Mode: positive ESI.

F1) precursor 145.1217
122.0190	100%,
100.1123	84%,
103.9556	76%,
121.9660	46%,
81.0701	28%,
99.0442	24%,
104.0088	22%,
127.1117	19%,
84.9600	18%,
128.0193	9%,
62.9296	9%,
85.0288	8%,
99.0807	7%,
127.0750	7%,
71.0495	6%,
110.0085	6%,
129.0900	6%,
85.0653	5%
Ion C8H17O2+, likely [M+H]+ of C8H16O2; structure open. Much of the strong signal is not assigned to this ion. RT 7.2 min.

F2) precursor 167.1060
107.0855	100% [C8H11+],
123.1166	52% [C9H15+],
81.0702	47% [C6H9+],
93.0701	45% [C7H9+],
109.1011	42% [C8H13+],
109.0646	37% [C7H9O+],
133.1007	35%,
128.9506	33%,
151.1110	32%,
113.9638	27%,
159.0225	24%,
123.0803	21% [C8H11O+],
95.0858	18% [C7H11+],
69.0339	16% [C4H5O+],
105.0701	9% [C8H9+],
111.0807	9% [C7H11O+],
96.9612	8%,
111.0443	8% [C6H7O2+]
Ion C10H15O2+, likely [M+H]+ of C10H14O2; structure open. Estimated probability 0.74. RT 7.2 min.
Ranked candidates for C10H14O2 [M+H]+: Nepetalactone, CC1=COC(=O)C2C(C)CCC12 7% | Wine lactone, CC1=CC2OC(=O)C(C)C2CC1 4% | not listed 89%

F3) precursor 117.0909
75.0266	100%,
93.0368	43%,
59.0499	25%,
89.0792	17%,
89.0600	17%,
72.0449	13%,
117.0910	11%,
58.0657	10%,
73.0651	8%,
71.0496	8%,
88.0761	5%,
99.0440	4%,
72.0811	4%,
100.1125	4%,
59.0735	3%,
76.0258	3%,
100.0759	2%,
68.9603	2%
Ion C6H13O2+, likely [M+H]+ of C6H12O2; structure open. Much of the strong signal is not assigned to this ion. RT 7.3 min.

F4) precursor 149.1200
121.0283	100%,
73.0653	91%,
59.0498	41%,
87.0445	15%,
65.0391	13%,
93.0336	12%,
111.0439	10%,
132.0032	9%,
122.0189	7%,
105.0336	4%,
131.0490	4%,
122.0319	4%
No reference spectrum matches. Formula: undetermined. RT 7.3 min.

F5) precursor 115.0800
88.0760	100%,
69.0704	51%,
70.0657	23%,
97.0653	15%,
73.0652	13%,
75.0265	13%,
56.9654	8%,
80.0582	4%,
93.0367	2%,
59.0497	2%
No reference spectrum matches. Formula: undetermined. RT 7.3 min.

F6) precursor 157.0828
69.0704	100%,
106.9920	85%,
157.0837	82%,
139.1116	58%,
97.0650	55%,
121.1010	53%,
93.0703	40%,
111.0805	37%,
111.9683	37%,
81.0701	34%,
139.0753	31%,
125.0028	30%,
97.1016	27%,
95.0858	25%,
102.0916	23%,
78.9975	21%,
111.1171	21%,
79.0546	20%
Ion formula probably C6H14NaO3+. A better scan would help confirm this. Much of the strong signal is not assigned to this ion. RT 7.3 min.

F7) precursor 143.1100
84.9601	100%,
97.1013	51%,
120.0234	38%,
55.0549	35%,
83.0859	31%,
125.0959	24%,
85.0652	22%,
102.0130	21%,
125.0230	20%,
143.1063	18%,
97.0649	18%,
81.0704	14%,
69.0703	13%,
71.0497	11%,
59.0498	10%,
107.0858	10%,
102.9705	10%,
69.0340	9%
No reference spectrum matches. Formula: undetermined. RT 7.3 min.

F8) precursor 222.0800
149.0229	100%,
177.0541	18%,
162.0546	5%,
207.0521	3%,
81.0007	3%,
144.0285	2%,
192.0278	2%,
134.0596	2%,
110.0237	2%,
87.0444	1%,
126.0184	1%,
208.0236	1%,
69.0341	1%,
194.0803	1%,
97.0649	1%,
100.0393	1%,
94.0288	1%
Reads as metal adduct ion. Estimated probability 0.58. RT 7.3 min.

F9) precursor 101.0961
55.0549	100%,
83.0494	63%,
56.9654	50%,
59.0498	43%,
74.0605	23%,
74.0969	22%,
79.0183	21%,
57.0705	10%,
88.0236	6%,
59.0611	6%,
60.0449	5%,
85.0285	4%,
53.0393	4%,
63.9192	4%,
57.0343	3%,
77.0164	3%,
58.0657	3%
Ion formula probably C6H13O+. A better scan would help confirm this. RT 7.3 min.

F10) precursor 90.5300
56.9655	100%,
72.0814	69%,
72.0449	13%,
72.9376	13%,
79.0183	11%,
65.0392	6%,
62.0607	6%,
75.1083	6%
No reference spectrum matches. Formula: undetermined. RT 7.3 min.

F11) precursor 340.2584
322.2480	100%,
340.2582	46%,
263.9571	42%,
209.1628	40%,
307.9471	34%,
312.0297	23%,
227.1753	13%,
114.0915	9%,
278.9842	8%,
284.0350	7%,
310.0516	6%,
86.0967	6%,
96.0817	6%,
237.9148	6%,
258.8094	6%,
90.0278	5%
Composition C18H34N3O3+; not identified further. A better scan would help confirm this. RT 7.3 min.

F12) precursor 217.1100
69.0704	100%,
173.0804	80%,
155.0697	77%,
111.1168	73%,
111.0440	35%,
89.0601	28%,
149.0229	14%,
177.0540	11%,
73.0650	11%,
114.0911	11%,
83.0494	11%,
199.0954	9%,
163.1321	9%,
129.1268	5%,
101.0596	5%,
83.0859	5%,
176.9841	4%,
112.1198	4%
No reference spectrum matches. Formula: undetermined. Fragments with one fitting formula: 111.1168 C8H15+, 83.0494 C5H7O+, 73.0650 C4H9O+, 69.0704 C5H9+. RT 7.3 min.

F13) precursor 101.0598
55.0549	100% [C4H7+],
101.0597	96% [precursor],
56.9655	81%,
83.0494	63% [C5H7O+],
59.0497	49% [C3H7O+],
79.0181	36%,
74.0968	31%,
74.0604	30%,
70.0131	12%,
59.0609	10%,
57.0706	9% [C4H9+],
88.0233	7%,
58.0658	6%,
60.0448	6%,
90.0207	5%,
84.8902	5%,
72.0806	4%
Ion C5H9O2+, likely [M+H]+ of C5H8O2; structure open. A better scan would help confirm this. Estimated probability 0.89. RT 7.4 min.
Ranked candidates for C5H8O2 [M+H]+: Acetylacetone, CC(=O)CC(C)=O 31% | Gamma-Valerolactone, CC1CCC(=O)O1 4% | 3,3-Dimethylacrylic acid, CC(C)=CC(=O)O 3% | Glutaraldehyde, O=CCCCC=O 3% | Tiglic acid, CC=C(C)C(=O)O 3% | not listed 56%

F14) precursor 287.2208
246.0366	100%,
119.0855	76% [C9H11+],
69.0704	36% [C5H9+],
135.0800	30% [C9H11O+],
111.1168	27% [C8H15+],
107.0493	18% [C7H7O+],
95.0495	13% [C6H7O+],
91.0546	6% [C7H7+],
98.9846	6%,
241.0972	6%,
160.9765	5%,
63.0002	5%,
124.9998	5%,
97.0292	5% [C5H5O2+],
247.0405	5%,
129.1023	4%,
107.0859	4%,
64.9973	3%
Ion formula probably C16H31O4+. A better scan would help confirm this. Estimated probability 0.84. RT 7.4 min.
Ranked candidates for C16H30O4 [M+H]+: 2,2,4-Trimethyl-1,3-pentadienol diisobutyrate, CC(C)C(=O)OCC(C)(C)C(OC(=O)C(C)C)C(C)C 19% | not listed 81%

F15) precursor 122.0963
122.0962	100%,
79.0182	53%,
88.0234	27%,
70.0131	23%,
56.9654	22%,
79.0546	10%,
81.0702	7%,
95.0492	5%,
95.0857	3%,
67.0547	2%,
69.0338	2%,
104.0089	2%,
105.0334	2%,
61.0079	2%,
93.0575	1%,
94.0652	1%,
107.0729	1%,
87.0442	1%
Composition C8H12N+; not identified further. A better scan would help confirm this. Much of the strong signal is not assigned to this ion. RT 7.4 min.

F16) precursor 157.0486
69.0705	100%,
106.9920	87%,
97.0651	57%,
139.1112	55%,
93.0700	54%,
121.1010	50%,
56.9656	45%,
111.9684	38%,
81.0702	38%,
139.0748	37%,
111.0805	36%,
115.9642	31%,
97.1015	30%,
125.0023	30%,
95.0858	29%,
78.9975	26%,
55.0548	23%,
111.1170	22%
Ion formula probably C7H9O4+. Possibly formed in the source. Much of the strong signal is not assigned to this ion. RT 7.4 min.

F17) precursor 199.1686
69.0704	100% [C5H9+],
111.1168	44% [C8H15+],
74.0969	21%,
96.9611	10%,
128.9507	9%,
106.9921	8%,
135.9450	8%,
114.9715	7%,
83.0859	7% [C6H11+],
158.0024	6%,
55.0548	4%,
100.0761	4%,
163.1478	3%,
121.1011	3%,
95.0858	3%,
111.0806	3%,
67.0547	3%,
70.0736	2%
Ion C12H23O2+, likely [M+H]+ of C12H22O2; structure open. Estimated probability 0.89. RT 7.4 min.

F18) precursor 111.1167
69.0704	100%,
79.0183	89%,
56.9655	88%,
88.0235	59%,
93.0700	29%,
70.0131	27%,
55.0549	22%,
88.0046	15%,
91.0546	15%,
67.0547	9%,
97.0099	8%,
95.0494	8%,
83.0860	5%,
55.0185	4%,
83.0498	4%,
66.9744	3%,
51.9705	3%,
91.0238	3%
Composition C8H15+; not identified further. A better scan would help confirm this. Much of the strong signal is not assigned to this ion. RT 7.5 min.

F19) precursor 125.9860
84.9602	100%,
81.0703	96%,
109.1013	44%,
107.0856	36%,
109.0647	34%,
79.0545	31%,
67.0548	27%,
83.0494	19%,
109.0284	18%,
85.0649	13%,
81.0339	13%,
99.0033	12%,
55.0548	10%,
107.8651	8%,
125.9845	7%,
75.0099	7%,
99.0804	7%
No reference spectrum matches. Formula: undetermined. RT 7.5 min.

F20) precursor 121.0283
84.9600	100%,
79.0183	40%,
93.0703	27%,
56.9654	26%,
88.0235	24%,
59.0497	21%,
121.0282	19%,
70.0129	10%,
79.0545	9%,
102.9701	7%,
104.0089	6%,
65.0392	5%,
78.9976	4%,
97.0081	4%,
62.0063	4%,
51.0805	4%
Composition C7H5O2+; not identified further. Possibly formed in the source. Much of the strong signal is not assigned to this ion. RT 7.5 min.

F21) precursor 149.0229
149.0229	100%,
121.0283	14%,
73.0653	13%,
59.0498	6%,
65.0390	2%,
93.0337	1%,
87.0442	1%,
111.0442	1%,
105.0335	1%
Composition C8H5O3+; not identified further. RT 7.5 min.

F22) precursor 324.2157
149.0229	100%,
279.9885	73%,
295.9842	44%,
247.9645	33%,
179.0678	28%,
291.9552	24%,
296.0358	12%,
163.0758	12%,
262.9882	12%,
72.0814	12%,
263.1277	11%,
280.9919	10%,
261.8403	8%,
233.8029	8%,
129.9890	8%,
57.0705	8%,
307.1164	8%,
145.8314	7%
Composition C18H30NO4+; not identified further. Much of the strong signal is not assigned to this ion. RT 7.5 min.

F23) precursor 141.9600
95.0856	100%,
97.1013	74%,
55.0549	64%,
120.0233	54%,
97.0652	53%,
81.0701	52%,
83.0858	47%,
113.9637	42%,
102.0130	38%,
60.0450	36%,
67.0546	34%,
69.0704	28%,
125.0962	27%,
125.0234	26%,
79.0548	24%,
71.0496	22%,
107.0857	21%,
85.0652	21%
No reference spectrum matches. Formula: undetermined. RT 7.5 min.

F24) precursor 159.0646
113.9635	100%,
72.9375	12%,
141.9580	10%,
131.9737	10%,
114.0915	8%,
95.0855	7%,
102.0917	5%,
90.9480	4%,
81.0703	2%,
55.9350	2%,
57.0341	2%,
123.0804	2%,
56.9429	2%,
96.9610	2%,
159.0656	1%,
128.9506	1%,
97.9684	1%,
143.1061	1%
Reads as inorganic or metal-containing ion. Estimated probability 0.80. RT 7.5 min.

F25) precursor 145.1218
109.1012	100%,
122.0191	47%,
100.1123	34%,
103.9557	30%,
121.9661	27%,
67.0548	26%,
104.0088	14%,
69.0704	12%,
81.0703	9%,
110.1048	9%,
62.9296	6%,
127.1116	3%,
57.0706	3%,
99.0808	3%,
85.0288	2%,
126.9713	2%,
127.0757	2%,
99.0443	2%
Ion C8H17O2+, likely [M+H]+ of C8H16O2; structure open. Much of the strong signal is not assigned to this ion. RT 7.6 min.

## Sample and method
Listed for the study as a whole: Bacteria, Fungi
Acquired on: Q Exactive Plus
Material: building material coupon swab
Setting: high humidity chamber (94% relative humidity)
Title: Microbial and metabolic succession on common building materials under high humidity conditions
